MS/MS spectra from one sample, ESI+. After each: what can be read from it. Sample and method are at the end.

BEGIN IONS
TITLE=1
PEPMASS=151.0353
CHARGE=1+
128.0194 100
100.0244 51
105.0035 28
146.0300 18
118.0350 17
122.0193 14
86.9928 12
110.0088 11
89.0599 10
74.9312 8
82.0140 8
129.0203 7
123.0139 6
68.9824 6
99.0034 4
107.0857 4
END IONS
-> Likely magnesium adduct ion: MgC5H7N2O2+. tR 0.2 min.

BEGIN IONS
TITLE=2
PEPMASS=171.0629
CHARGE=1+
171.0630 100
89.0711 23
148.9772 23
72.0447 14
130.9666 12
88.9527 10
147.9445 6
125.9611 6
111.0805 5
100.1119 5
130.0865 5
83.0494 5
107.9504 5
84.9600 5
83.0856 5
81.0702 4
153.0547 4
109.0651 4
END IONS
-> Composition C6H12NaO4+; not identified further. Another ion of the same compound would help confirm this. tR 0.7 min.

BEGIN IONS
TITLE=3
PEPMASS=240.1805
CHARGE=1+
89.0598 100 C4H9O2+ (C6H17NO3 lost)
195.1229 60 C8H19O5+ (C2H7N lost)
133.0865 42
73.0288 24 C3H5O2+ (C7H21NO3 lost)
84.9601 23
222.9002 7
151.0963 5 C6H15O4+ (C4H11NO lost)
212.9169 5
107.0706 5 C4H11O3+ (C6H15NO2 lost)
141.1438 4
217.9589 4
END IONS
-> [M+NH4]+ of C10H22O5; best candidate, uncertain: 3,6,9,12-Tetraoxatetradecan-1-ol, CCOCCOCCOCCOCCO. Class: Organooxygen compounds. tR 0.2 min.
Possible structures for C10H22O5 [M+NH4]+ (probability): 3,6,9,12-Tetraoxatetradecan-1-ol, CCOCCOCCOCCOCCO (0.52) | not listed (0.48)

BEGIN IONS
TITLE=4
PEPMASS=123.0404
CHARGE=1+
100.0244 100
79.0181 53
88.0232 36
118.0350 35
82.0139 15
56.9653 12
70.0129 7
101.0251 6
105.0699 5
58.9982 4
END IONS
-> Likely magnesium adduct ion: MgC4H7N2O+. This scan alone may not settle the call. tR 0.4 min.

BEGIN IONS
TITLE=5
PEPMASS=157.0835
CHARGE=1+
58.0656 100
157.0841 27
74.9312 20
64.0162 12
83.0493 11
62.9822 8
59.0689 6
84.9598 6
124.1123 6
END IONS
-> Tentative composition C6H14NaO3+. This scan alone may not settle the call. Some main peaks are unassigned, so the spectrum may be mixed. tR 0.4 min.

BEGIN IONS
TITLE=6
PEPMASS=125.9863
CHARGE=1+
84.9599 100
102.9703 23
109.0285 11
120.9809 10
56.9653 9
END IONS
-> Likely calcium adduct ion: CaC3H4NO2+. tR 0.4 min.

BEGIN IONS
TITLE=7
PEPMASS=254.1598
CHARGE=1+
209.1022 100 C8H17O6+ (C2H7N lost)
163.0968 78 C7H15O4+ (C3H9NO2 lost)
80.9482 49
87.0442 44 C4H7O2+ (C6H17NO4 lost)
103.0391 36 C4H7O3+ (C6H17NO3 lost)
152.0706 28 C8H10NO2+ (C2H14O4 lost)
191.0912 23 C8H15O5+ (C2H9NO lost)
124.0760 22
89.0598 16 C4H9O2+ (C6H15NO4 lost)
77.0601 14 C3H9O2+ (C7H15NO4 lost)
84.9599 14
230.8810 11
254.1578 11 C10H24NO6+ (precursor)
82.9450 10
213.9230 6
212.8912 6
103.0757 5 C5H11O2+ (C5H13NO4 lost)
59.0496 5 C3H7O+ (C7H17NO5 lost)
END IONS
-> Tentative composition C10H24NO6+. tR 0.6 min.

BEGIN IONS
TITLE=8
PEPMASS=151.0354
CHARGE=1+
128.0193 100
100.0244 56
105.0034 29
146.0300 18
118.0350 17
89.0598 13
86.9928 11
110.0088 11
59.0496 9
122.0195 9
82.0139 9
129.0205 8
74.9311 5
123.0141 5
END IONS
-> Likely magnesium adduct ion: MgC5H7N2O2+. tR 0.7 min.

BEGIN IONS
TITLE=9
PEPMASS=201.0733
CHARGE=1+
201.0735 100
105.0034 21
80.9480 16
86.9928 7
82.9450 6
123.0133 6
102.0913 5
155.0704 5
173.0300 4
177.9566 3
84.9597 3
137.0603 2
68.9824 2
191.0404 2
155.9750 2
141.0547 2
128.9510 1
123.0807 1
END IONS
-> Tentative composition C7H14NaO5+. Another ion of the same compound would help confirm this. tR 0.5 min.

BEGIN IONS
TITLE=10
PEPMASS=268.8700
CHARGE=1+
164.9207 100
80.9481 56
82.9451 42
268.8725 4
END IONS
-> Reads as inorganic or metal-containing ion. tR 0.2 min.

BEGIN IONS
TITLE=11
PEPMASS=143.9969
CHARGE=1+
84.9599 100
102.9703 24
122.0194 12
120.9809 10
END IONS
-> Reads as inorganic or metal-containing ion. tR 0.7 min.

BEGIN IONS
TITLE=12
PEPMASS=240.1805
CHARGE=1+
195.1229 100 C8H19O5+ (C2H7N lost)
89.0598 60 C4H9O2+ (C6H17NO3 lost)
133.0860 33
177.1124 6 C8H17O4+ (C2H9NO lost)
107.0704 6 C4H11O3+ (*OCCOCCO)
103.0390 6 C4H7O3+ (C6H19NO2 lost)
151.0966 6 C6H15O4+ (*OCCOCCOCCO)
END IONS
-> Likely 3,6,9,12-Tetraoxatetradecan-1-ol, CCOCCOCCOCCOCCO (C10H22O5, [M+NH4]+). Class: Organooxygen compounds. tR 0.5 min.
Possible structures for C10H22O5 [M+NH4]+ (probability): 3,6,9,12-Tetraoxatetradecan-1-ol, CCOCCOCCOCCOCCO (0.73) | not listed (0.27)

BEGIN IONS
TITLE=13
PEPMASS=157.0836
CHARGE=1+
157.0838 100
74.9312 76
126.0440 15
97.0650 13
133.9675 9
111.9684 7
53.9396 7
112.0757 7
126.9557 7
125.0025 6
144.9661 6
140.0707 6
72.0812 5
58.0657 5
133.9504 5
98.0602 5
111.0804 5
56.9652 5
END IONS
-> Tentative composition C6H14NaO3+. This scan alone may not settle the call. tR 0.6 min.

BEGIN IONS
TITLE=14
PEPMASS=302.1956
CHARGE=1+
302.1958 100 C15H28NO5+ (precursor)
202.1076 81 C9H16NO4+ (C6H12O lost)
162.0764 23 C6H12NO4+ (C9H16O lost)
145.0497 19 C6H9O4+ (*CCOC(=O)CCC(=O)O)
80.9481 10
85.0650 6 C5H9O+
164.9208 5
102.0913 4 C5H12NO+
123.1173 3 C9H15+ (C6H13NO5 lost)
END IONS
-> Likely CC1(C)CC(O)CC(C)(C)N1CCOC(=O)CCC(=O)O (C15H27NO5, [M+H]+). tR 0.5 min.
Possible structures for C15H27NO5 [M+H]+ (probability): CC1(C)CC(O)CC(C)(C)N1CCOC(=O)CCC(=O)O (0.73) | not listed (0.27)

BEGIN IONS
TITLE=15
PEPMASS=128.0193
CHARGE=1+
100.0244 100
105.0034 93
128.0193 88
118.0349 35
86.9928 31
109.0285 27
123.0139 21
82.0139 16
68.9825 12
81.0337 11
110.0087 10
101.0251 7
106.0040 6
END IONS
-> Likely magnesium adduct ion: MgC3H6NO3+. tR 0.4 min.

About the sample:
Source given for the study: environmental samples
Acquired on: Q Exactive
Preparation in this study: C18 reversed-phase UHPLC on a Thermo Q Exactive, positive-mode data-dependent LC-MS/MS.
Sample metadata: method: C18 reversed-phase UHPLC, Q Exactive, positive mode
Project: EMP 500 Metabolomics
Repository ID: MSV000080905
